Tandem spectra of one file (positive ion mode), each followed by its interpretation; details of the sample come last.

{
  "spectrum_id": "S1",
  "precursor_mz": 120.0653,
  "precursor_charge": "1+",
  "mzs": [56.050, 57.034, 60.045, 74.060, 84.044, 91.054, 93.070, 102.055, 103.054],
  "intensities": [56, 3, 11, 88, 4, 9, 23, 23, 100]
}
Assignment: Likely formula C4H9NO3 ([M+H]+, ion C4H10NO3+). Likely class: Carboxylic acids and derivatives. RT = 2.5 min.
Assigned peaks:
  m/z 56.050 C3H6N+ loss of CH2O2 + H2O
  m/z 60.045 C2H6NO+ loss of C2H4O2
  m/z 74.060 C3H8NO+ loss of CH2O2
  m/z 84.044 C4H6NO+ loss of 2 H2O
  m/z 102.055 C4H8NO2+ loss of H2O
Possible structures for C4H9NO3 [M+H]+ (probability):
  threonine, CC(O)C(N)C(=O)O 44%
  O=C(O)CNCCO 7%
  other 49%

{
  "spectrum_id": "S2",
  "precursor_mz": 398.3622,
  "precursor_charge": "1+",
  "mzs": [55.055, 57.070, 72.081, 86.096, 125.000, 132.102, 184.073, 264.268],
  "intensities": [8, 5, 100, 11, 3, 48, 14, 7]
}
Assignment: Likely 4-methyl-2-(octadecanoylamino)pentanoic acid, CCCCCCCCCCCCCCCCCC(=O)NC(CC(C)C)C(=O)O or a close isomer (C24H47NO3, [M+H]+). Likely class: Carboxylic acids and derivatives. RT = 3.6 min.
Assigned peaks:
  m/z 55.055 C4H7+
  m/z 57.070 C4H9+
  m/z 72.081 C4H10N+
  m/z 86.096 C5H12N+
  m/z 132.102 C6H14NO2+
  m/z 264.268 C18H34N+

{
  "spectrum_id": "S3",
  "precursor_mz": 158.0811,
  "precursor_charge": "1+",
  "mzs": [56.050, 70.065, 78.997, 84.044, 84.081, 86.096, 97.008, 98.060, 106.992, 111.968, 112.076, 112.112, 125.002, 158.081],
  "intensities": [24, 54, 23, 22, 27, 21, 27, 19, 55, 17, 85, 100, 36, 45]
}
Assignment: Composition C7H12NO3+; not identified further. RT = 1.4 min.
Assigned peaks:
  m/z 56.050 C3H6N+
  m/z 70.065 C4H8N+ loss of C3H4O3
  m/z 84.044 C4H6NO+ loss of C3H6O2
  m/z 84.081 C5H10N+ loss of C2H2O3
  m/z 86.096 C5H12N+ loss of C2O3
  m/z 98.060 C5H8NO+ loss of C2H4O2
  m/z 112.076 C6H10NO+ loss of CH2O2
  m/z 158.081 C7H12NO3+ (precursor)

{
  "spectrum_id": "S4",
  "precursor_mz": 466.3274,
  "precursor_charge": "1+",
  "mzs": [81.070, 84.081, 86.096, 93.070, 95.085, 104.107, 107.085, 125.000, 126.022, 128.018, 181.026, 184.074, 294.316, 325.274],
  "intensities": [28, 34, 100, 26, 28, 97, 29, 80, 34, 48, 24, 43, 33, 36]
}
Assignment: A weak lead: LPC O-15:1, C23H48NO6P, [M+H]+. RT = 2.9 min.
Assigned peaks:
  m/z 81.070 C6H9+
  m/z 84.081 C5H10N+
  m/z 86.096 C5H12N+
  m/z 93.070 C7H9+
  m/z 95.085 C7H11+
  m/z 104.107 C5H14NO+
  m/z 107.085 C8H11+
  m/z 125.000 C2H6O4P+
  m/z 181.026 C5H10O5P+
  m/z 184.074 C5H15NO4P+
  m/z 294.316 C20H40N+
  m/z 325.274 C20H37O3+

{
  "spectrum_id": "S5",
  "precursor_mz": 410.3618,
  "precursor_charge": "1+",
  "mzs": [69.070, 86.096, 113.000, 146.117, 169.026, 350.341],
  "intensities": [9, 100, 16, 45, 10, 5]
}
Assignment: Likely formula C25H47NO3 ([M+H]+, ion C25H48NO3+). Likely class: Carboxylic acids and derivatives. RT = 3.5 min.
Assigned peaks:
  m/z 69.070 C5H9+
  m/z 86.096 C5H12N+
  m/z 146.117 C7H16NO2+
  m/z 350.341 C23H44NO+ loss of C2H4O2

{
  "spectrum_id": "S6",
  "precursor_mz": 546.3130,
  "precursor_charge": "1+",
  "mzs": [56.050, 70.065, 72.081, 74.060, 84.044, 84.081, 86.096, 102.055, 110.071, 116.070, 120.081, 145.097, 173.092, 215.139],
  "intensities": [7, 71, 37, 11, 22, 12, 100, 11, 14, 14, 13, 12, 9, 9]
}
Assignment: Best ion formula, uncertain: C24H44N5O9+. RT = 2.3 min.
Assigned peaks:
  m/z 56.050 C3H6N+
  m/z 70.065 C4H8N+
  m/z 72.081 C4H10N+
  m/z 74.060 C3H8NO+
  m/z 84.044 C4H6NO+
  m/z 84.081 C5H10N+
  m/z 86.096 C5H12N+
  m/z 102.055 C4H8NO2+
  m/z 110.071 C5H8N3+
  m/z 116.070 C5H10NO2+
  m/z 120.081 C8H10N+
  m/z 145.097 C6H13N2O2+
  m/z 173.092 C7H13N2O3+
  m/z 215.139 C10H19N2O3+

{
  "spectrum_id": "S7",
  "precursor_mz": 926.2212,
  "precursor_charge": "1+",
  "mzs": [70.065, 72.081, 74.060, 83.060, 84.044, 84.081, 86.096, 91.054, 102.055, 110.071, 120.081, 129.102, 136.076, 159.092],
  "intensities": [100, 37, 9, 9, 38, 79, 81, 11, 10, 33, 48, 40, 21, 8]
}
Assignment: By mass alone: 159.092 C10H11N2+, 136.076 C8H10NO+, 129.102 C6H13N2O+, 120.081 C8H10N+, 110.071 C5H8N3+, 102.055 C4H8NO2+, 91.054 C7H7+, 86.096 C5H12N+, 84.081 C5H10N+, 84.044 C4H6NO+, 83.060 C4H7N2+, 74.060 C3H8NO+, 72.081 C4H10N+, 70.065 C4H8N+. Possible markers: 136.076 (tyrosine immonium), 120.081 (phenylalanine immonium), 110.071 (histidine immonium). RT = 5.9 min

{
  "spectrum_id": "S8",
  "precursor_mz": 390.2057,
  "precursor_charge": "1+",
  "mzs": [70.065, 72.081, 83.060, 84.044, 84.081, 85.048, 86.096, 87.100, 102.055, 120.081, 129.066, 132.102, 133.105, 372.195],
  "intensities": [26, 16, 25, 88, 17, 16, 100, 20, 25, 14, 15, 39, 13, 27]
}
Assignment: Losses from the precursor: H2O to 372.195. By mass alone: 132.102 C6H14NO2+, 129.066 C5H9N2O2+, 120.081 C8H10N+, 102.055 C4H8NO2+, 86.096 C5H12N+, 84.081 C5H10N+, 84.044 C4H6NO+, 83.060 C4H7N2+, 72.081 C4H10N+, 70.065 C4H8N+. Possible markers: 86.096 (leucine or isoleucine immonium), 84.081 (lysine or pipecolate immonium), 84.044 (glutamate or glutamine fragment). Candidate ion formulas, none certain: C17H32N3O5S+ 0.26. RT = 1.7 min

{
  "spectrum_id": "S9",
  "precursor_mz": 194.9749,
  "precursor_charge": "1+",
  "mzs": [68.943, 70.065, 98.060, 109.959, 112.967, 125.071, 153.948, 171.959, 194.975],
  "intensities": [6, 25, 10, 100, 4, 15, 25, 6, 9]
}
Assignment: Reads as inorganic or metal-containing ion. A better scan would help confirm this. RT = 5.8 min

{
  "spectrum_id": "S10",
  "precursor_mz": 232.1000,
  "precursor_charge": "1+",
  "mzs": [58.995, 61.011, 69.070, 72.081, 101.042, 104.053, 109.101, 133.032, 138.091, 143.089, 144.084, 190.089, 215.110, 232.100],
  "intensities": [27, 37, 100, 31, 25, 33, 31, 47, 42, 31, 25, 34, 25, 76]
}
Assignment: Composition C10H18NO3S+; not identified further. Likely class: Carboxylic acids and derivatives. A better scan would help confirm this. RT = 2.5 min.
Assigned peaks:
  m/z 58.995 C2H3S+
  m/z 61.011 C2H5S+
  m/z 69.070 C5H9+
  m/z 72.081 C4H10N+
  m/z 101.042 C5H9S+
  m/z 104.053 C4H10NS+
  m/z 109.101 C8H13+
  m/z 133.032 C5H9O2S+ loss of C5H9NO
  m/z 138.091 C8H12NO+ loss of C2H6O2S
  m/z 143.089 C8H15S+ loss of C2H3NO3
  m/z 144.084 C7H14NS+ loss of C3H4O3
  m/z 190.089 C8H16NO2S+ loss of C2H2O
  m/z 232.100 C10H18NO3S+ (precursor)
Possible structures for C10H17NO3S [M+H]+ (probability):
  CSCCC(NC(C)=CC(C)=O)C(=O)O (in silico) 14%
  other 86%

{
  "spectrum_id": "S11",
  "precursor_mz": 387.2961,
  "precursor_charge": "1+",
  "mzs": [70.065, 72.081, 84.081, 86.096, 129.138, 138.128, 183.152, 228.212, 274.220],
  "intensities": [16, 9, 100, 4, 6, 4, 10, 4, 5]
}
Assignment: Likely formula C19H38N4O4 ([M+H]+, ion C19H39N4O4+). Likely class: Carboxylic acids and derivatives. RT = 1.6 min.
Assigned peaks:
  m/z 70.065 C4H8N+
  m/z 72.081 C4H10N+
  m/z 84.081 C5H10N+
  m/z 129.138 C7H17N2+
  m/z 138.128 C9H16N+
Possible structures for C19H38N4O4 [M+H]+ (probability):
  CCC(C)C(NC(=O)C(NC(=O)C(N)CCCCN(C)C)C(C)C)C(=O)O (in silico) 5%
  CC(C)CC(NC(=O)C(NC(=O)C(N)CCCCN(C)C)C(C)C)C(=O)O (in silico) 5%
  other 90%

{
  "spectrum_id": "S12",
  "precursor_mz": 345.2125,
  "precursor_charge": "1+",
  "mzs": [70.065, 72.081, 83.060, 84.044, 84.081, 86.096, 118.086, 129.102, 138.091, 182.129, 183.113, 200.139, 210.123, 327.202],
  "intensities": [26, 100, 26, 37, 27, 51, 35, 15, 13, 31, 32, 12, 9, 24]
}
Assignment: Tentatively Gln-Val-Val, CC(C)C(NC(=O)C(NC(=O)C(N)CCC(N)=O)C(C)C)C(=O)O or a related isomer (C15H28N4O5, [M+H]+). RT = 1.7 min.
Assigned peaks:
  m/z 70.065 C4H8N+
  m/z 72.081 C4H10N+
  m/z 83.060 C4H7N2+
  m/z 84.044 C4H6NO+
  m/z 84.081 C5H10N+
  m/z 86.096 C5H12N+
  m/z 118.086 C5H12NO2+
  m/z 129.102 C6H13N2O+
  m/z 138.091 C8H12NO+
  m/z 182.129 C9H16N3O+
  m/z 183.113 C9H15N2O2+
  m/z 200.139 C9H18N3O2+
  m/z 210.123 C10H16N3O2+
  m/z 327.202 C15H27N4O4+ loss of H2O
Possible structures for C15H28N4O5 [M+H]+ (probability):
  Gln-Val-Val, CC(C)C(NC(=O)C(NC(=O)C(N)CCC(N)=O)C(C)C)C(=O)O 39%
  other 61%

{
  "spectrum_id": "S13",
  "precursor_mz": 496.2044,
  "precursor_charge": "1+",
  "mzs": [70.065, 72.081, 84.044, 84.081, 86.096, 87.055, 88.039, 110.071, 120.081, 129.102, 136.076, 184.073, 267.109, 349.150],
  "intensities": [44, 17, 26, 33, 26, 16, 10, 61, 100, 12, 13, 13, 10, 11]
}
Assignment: By mass alone: 136.076 C8H10NO+, 129.102 C6H13N2O+, 120.081 C8H10N+, 110.071 C5H8N3+, 88.039 C3H6NO2+, 87.055 C3H7N2O+, 86.096 C5H12N+, 84.081 C5H10N+, 84.044 C4H6NO+, 72.081 C4H10N+, 70.065 C4H8N+. Possible markers: 120.081 (phenylalanine immonium), 110.071 (histidine immonium), 84.081 (lysine or pipecolate immonium). RT = 1.9 min

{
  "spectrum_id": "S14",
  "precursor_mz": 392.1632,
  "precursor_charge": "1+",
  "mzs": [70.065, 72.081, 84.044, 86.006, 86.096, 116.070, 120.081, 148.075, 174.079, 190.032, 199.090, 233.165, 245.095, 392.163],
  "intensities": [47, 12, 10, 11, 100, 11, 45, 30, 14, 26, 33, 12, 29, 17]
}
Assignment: Candidate ion formulas, none certain: C19H26N3O4S+ 0.73. If right, neutral C19H25N3O4S, [M+H]+. Assuming C19H26N3O4S+: main product ions: 233.165 C14H21N2O+, 199.090 C9H15N2OS+, 190.032 C10H8NOS+, 148.075 C9H10NO+, 120.081 C8H10N+, 116.070 C5H10NO2+, 86.096 C5H12N+, 86.006 C3H4NS+, 84.044 C4H6NO+, 72.081 C4H10N+, 70.065 C4H8N+. RT = 2.4 min

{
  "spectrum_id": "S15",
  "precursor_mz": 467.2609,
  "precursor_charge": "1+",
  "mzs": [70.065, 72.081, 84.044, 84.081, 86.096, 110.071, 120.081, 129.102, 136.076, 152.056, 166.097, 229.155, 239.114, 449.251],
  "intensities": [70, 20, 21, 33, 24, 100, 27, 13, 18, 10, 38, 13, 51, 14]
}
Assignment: Likely formula C21H34N6O6 ([M+H]+, ion C21H35N6O6+). RT = 1.9 min.
Assigned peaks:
  m/z 70.065 C4H8N+
  m/z 72.081 C4H10N+
  m/z 84.044 C4H6NO+
  m/z 84.081 C5H10N+
  m/z 86.096 C5H12N+
  m/z 110.071 C5H8N3+
  m/z 120.081 C8H10N+
  m/z 129.102 C6H13N2O+
  m/z 136.076 C8H10NO+
  m/z 152.056 C5H6N5O+
  m/z 166.097 C8H12N3O+
  m/z 229.155 C11H21N2O3+
  m/z 239.114 C10H15N4O3+
  m/z 449.251 C21H33N6O5+ loss of H2O
Possible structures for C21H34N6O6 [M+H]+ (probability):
  CC(C)CC(N)C(=O)NC(Cc1cnc[nH]1)C(=O)NC(C(=O)N1CCCC1C(=O)O)C(C)O (in silico) 8%
  CCC(C)C(N)C(=O)NC(Cc1cnc[nH]1)C(=O)NC(C(=O)N1CCCC1C(=O)O)C(C)O (in silico) 4%
  other 88%

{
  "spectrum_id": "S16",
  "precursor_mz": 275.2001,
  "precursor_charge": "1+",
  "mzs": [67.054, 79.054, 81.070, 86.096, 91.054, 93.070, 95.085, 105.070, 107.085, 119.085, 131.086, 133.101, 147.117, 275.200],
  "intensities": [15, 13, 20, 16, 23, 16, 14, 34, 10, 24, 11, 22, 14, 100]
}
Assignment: By mass alone: 147.117 C11H15+, 133.101 C10H13+, 131.086 C10H11+, 119.085 C9H11+, 107.085 C8H11+, 105.070 C8H9+, 95.085 C7H11+, 93.070 C7H9+, 91.054 C7H7+, 86.096 C5H12N+, 81.070 C6H9+, 79.054 C6H7+, 67.054 C5H7+. Possible markers: 91.054 (benzyl or tropylium), 86.096 (leucine or isoleucine immonium). RT = 2.6 min

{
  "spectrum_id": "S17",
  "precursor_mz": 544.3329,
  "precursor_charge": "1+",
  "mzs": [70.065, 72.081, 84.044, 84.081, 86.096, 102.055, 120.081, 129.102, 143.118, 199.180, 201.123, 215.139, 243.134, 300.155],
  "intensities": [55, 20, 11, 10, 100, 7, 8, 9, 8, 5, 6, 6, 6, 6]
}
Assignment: Best ion formula, uncertain: C25H46N5O8+. RT = 2.4 min.
Assigned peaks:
  m/z 70.065 C4H8N+
  m/z 72.081 C4H10N+
  m/z 84.044 C4H6NO+
  m/z 84.081 C5H10N+
  m/z 86.096 C5H12N+
  m/z 102.055 C4H8NO2+
  m/z 120.081 C8H10N+
  m/z 129.102 C6H13N2O+
  m/z 143.118 C7H15N2O+
  m/z 199.180 C11H23N2O+
  m/z 201.123 C9H17N2O3+
  m/z 215.139 C10H19N2O3+
  m/z 243.134 C11H19N2O4+
  m/z 300.155 C13H22N3O5+

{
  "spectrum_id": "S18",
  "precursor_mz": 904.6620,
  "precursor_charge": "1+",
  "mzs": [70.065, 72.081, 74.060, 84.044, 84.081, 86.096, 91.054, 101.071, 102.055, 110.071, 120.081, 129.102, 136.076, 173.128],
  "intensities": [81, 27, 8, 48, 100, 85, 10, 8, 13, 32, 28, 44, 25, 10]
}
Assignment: By mass alone: 173.128 C8H17N2O2+, 136.076 C8H10NO+, 129.102 C6H13N2O+, 120.081 C8H10N+, 110.071 C5H8N3+, 102.055 C4H8NO2+, 101.071 C4H9N2O+, 91.054 C7H7+, 86.096 C5H12N+, 84.081 C5H10N+, 84.044 C4H6NO+, 74.060 C3H8NO+, 72.081 C4H10N+, 70.065 C4H8N+. Possible markers: 136.076 (tyrosine immonium), 120.081 (phenylalanine immonium), 110.071 (histidine immonium). RT = 6.0 min

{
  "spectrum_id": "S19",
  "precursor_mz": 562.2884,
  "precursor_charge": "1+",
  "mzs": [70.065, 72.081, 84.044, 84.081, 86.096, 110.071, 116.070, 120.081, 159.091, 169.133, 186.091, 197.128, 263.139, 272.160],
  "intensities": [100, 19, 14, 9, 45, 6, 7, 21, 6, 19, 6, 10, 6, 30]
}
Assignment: Best ion formula, uncertain: C24H44N5O8S+. A better scan would help confirm this. RT = 2.3 min.
Assigned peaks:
  m/z 70.065 C4H8N+
  m/z 72.081 C4H10N+
  m/z 84.044 C4H6NO+
  m/z 84.081 C5H10N+
  m/z 86.096 C5H12N+
  m/z 110.071 C5H8N3+
  m/z 116.070 C5H10NO2+
  m/z 120.081 C8H10N+
  m/z 159.091 C10H11N2+
  m/z 169.133 C9H17N2O+
  m/z 186.091 C12H12NO+
  m/z 197.128 C10H17N2O2+
  m/z 263.139 C14H19N2O3+
  m/z 272.160 C12H22N3O4+

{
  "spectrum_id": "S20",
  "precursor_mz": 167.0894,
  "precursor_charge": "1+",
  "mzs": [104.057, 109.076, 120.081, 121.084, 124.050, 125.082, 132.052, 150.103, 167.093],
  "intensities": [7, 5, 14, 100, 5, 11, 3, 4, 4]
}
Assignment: Composition C9H12NO2+; not identified further. What was isolated is the M+1 isotope of that ion. RT = 3.8 min

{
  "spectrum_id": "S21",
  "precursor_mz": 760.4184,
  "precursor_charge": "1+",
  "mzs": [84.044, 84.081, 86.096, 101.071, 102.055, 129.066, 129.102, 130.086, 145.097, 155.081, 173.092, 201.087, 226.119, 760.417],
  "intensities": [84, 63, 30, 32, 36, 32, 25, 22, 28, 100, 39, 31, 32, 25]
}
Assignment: Best ion formula, uncertain: C32H58N9O12+. Likely class: Carboxylic acids and derivatives. RT = 1.9 min.
Assigned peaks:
  m/z 84.044 C4H6NO+
  m/z 84.081 C5H10N+
  m/z 86.096 C5H12N+
  m/z 101.071 C4H9N2O+
  m/z 102.055 C4H8NO2+
  m/z 129.066 C5H9N2O2+
  m/z 129.102 C6H13N2O+
  m/z 130.086 C6H12NO2+
  m/z 145.097 C6H13N2O2+
  m/z 155.081 C7H11N2O2+
  m/z 173.092 C7H13N2O3+
  m/z 201.087 C8H13N2O4+
  m/z 226.119 C10H16N3O3+
  m/z 760.417 C32H58N9O12+ (precursor)

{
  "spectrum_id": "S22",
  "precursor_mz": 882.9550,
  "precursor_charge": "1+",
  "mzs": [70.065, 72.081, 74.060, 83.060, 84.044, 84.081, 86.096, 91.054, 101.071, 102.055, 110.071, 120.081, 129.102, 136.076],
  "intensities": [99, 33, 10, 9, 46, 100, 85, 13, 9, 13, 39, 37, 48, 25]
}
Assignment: By mass alone: 136.076 C8H10NO+, 129.102 C6H13N2O+, 120.081 C8H10N+, 110.071 C5H8N3+, 102.055 C4H8NO2+, 101.071 C4H9N2O+, 91.054 C7H7+, 86.096 C5H12N+, 84.081 C5H10N+, 84.044 C4H6NO+, 83.060 C4H7N2+, 74.060 C3H8NO+, 72.081 C4H10N+, 70.065 C4H8N+. Possible markers: 136.076 (tyrosine immonium), 120.081 (phenylalanine immonium), 110.071 (histidine immonium). RT = 6.0 min

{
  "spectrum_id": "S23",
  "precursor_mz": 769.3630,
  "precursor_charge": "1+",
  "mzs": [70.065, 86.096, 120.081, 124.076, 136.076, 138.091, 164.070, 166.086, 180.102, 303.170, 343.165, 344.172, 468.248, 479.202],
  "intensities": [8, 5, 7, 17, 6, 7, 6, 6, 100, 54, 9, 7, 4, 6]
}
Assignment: Best ion formula, uncertain: C39H53N4O12+. RT = 2.6 min.
Assigned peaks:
  m/z 70.065 C4H8N+
  m/z 86.096 C5H12N+
  m/z 120.081 C8H10N+
  m/z 124.076 C7H10NO+
  m/z 136.076 C8H10NO+
  m/z 138.091 C8H12NO+
  m/z 164.070 C9H10NO2+
  m/z 166.086 C9H12NO2+
  m/z 180.102 C10H14NO2+
  m/z 303.170 C17H23N2O3+
  m/z 343.165 C19H23N2O4+
  m/z 479.202 C23H31N2O9+

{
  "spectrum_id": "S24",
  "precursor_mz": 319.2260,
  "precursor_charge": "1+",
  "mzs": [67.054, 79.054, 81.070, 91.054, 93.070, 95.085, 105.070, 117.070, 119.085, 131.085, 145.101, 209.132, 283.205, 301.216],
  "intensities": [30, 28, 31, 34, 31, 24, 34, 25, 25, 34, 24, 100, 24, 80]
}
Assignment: Losses from the precursor: H2O to 301.216, 2 H2O to 283.205. By mass alone: 145.101 C11H13+, 131.085 C10H11+, 119.085 C9H11+, 117.070 C9H9+, 105.070 C8H9+, 95.085 C7H11+, 93.070 C7H9+, 91.054 C7H7+, 81.070 C6H9+, 79.054 C6H7+, 67.054 C5H7+. Possible markers: 91.054 (benzyl or tropylium). RT = 2.6 min

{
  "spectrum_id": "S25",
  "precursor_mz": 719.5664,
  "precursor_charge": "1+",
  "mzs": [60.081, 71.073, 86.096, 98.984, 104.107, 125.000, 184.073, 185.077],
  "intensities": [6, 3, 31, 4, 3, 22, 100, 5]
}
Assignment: Likely formula C39H79N2O7P ([M+H]+, ion C39H80N2O7P+). RT = 3.8 min.
Assigned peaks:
  m/z 60.081 C3H10N+
  m/z 86.096 C5H12N+
  m/z 125.000 C2H6O4P+
  m/z 184.073 C5H15NO4P+

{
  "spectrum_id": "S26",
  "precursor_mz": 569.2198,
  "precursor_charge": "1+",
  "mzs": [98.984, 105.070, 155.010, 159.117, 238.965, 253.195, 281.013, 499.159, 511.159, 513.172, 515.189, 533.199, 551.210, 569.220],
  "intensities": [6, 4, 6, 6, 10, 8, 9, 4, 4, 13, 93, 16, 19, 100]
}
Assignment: Losses from the precursor: H2O to 551.210, 2 H2O to 533.199, 3 H2O to 515.189. By mass alone: 159.117 C12H15+. Candidate ion formulas, none certain: C31H39O6P2+ 0.39. RT = 5.7 min

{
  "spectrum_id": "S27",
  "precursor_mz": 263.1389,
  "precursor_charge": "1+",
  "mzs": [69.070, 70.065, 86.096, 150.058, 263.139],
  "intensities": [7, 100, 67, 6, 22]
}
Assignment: Best ion formula, uncertain: C14H19N2O3+. May be an in-source fragment. RT = 1.7 min.
Assigned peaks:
  m/z 69.070 C5H9+
  m/z 70.065 C4H8N+
  m/z 86.096 C5H12N+
  m/z 263.139 C14H19N2O3+ (precursor)

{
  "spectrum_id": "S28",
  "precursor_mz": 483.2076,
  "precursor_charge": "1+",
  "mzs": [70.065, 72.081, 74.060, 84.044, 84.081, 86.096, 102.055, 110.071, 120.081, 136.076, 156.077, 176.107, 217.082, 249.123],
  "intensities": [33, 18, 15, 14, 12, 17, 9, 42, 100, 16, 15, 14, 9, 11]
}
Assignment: Likely formula C21H30N4O9 ([M+H]+, ion C21H31N4O9+). Likely class: Polypeptides. RT = 1.5 min.
Assigned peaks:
  m/z 70.065 C4H8N+
  m/z 72.081 C4H10N+
  m/z 74.060 C3H8NO+
  m/z 84.044 C4H6NO+
  m/z 84.081 C5H10N+
  m/z 86.096 C5H12N+
  m/z 102.055 C4H8NO2+
  m/z 110.071 C5H8N3+
  m/z 120.081 C8H10N+
  m/z 136.076 C8H10NO+
  m/z 156.077 C6H10N3O2+
  m/z 176.107 C11H14NO+
  m/z 217.082 C8H13N2O5+
  m/z 249.123 C13H17N2O3+
Possible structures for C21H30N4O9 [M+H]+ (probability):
  CC(O)C(NC(=O)C(CCC(=O)O)NC(=O)C(N)Cc1ccccc1)C(=O)NC(CO)C(=O)O (in silico) 9%
  CC(O)C(NC(=O)C(N)Cc1ccccc1)C(=O)NC(CCC(=O)O)C(=O)NC(CO)C(=O)O (in silico) 5%
  other 86%

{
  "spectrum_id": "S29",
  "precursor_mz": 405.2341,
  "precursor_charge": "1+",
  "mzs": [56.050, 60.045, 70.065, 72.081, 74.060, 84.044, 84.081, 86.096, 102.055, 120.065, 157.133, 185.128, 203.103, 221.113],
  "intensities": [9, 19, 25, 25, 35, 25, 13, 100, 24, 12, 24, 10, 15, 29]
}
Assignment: Best ion formula, uncertain: C17H33N4O7+. RT = 1.6 min.
Assigned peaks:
  m/z 56.050 C3H6N+
  m/z 60.045 C2H6NO+
  m/z 70.065 C4H8N+
  m/z 72.081 C4H10N+
  m/z 74.060 C3H8NO+
  m/z 84.044 C4H6NO+
  m/z 84.081 C5H10N+
  m/z 86.096 C5H12N+
  m/z 102.055 C4H8NO2+
  m/z 120.065 C4H10NO3+
  m/z 157.133 C8H17N2O+
  m/z 185.128 C9H17N2O2+
  m/z 203.103 C8H15N2O4+
  m/z 221.113 C8H17N2O5+

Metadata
Species: Mus musculus
Instrument: Q Exactive
Study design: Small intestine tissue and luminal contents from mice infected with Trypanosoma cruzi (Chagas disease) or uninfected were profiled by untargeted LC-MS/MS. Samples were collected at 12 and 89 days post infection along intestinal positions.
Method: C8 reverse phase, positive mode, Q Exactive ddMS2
Treatment: uninfected control
Material: small intestine tissue
Distance from anus: 50 cm
Time: 12 days post infection
Health: healthy
Setting: duodenum
Project: Mice GIMap Small-Intestine Positive
MassIVE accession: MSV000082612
